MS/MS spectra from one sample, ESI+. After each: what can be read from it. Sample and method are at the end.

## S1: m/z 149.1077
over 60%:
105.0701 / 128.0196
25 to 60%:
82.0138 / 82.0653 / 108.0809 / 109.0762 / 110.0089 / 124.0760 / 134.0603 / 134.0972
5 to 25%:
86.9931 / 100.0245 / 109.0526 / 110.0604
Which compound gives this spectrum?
Tentative composition C9H13N2+. A better scan would help confirm this. Some main peaks are unassigned, so the spectrum may be mixed. RT 77 s.

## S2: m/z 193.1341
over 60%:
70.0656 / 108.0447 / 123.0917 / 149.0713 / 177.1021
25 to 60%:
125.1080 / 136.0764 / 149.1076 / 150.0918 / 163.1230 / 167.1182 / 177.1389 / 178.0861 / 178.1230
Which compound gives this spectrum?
Tentative composition C11H17N2O+. A better scan would help confirm this. Confidence 0.80. RT 78 s.

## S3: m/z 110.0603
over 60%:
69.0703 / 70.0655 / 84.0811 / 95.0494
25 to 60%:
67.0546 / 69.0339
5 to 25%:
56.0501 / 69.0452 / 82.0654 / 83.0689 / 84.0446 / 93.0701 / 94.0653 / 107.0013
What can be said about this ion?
Fragment formulas: 84.0446 C4H6NO+, 82.0654 C5H8N+, 69.0339 C4H5O+, 67.0546 C5H7+. Ion formula C6H8NO+; adduct and structure open. RT 79 s.

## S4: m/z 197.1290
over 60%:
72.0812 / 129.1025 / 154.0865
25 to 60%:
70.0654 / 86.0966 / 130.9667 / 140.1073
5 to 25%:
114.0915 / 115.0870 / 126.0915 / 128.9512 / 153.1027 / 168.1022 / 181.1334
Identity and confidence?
Assigned ions: 154.0865 C8H12NO2+, 129.1025 C6H13N2O+, 72.0812 C4H10N+. Tentative composition C10H17N2O2+. May be an in-source fragment. Confidence 0.75. RT 79 s.

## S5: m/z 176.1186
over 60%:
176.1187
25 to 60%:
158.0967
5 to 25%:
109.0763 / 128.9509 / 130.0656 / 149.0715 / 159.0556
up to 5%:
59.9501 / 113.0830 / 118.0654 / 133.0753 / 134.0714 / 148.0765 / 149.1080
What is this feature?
Ion formula C10H14N3+; adduct and structure open. A better scan would help confirm this. RT 79 s.

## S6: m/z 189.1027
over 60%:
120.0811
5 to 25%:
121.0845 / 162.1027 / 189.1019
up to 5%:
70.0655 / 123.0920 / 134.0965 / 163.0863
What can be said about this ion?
Ion formula C11H13N2O+; adduct and structure open. A better scan would help confirm this. Confidence 0.98. RT 80 s.

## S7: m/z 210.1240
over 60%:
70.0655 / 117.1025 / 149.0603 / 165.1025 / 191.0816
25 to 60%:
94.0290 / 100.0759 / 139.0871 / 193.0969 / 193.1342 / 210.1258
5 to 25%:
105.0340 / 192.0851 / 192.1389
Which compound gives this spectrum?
Fragments: 165.1025 C9H13N2O+, 149.0603 C9H9O2+, 117.1025 C5H13N2O+, 100.0759 C5H10NO+, 94.0290 C5H4NO+, 70.0655 C4H8N+. Likely formula C10H15N3O2 ([M+H]+, ion C10H16N3O2+). Confidence 0.74. RT 81 s.

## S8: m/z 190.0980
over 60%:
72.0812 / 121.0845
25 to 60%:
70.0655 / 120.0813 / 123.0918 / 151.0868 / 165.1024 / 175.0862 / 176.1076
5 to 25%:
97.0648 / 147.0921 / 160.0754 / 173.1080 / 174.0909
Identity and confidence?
Fragment formulas: 151.0868 C8H11N2O+, 123.0918 C7H11N2+, 120.0813 C8H10N+. Tentative composition C10H12N3O+. RT 81 s.

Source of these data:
Sample origin: Homo sapiens
MS platform: Q Exactive
This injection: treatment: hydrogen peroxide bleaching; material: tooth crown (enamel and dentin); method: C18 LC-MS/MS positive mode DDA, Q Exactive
Data set: phase 3 300 human teeth samples
Keywords: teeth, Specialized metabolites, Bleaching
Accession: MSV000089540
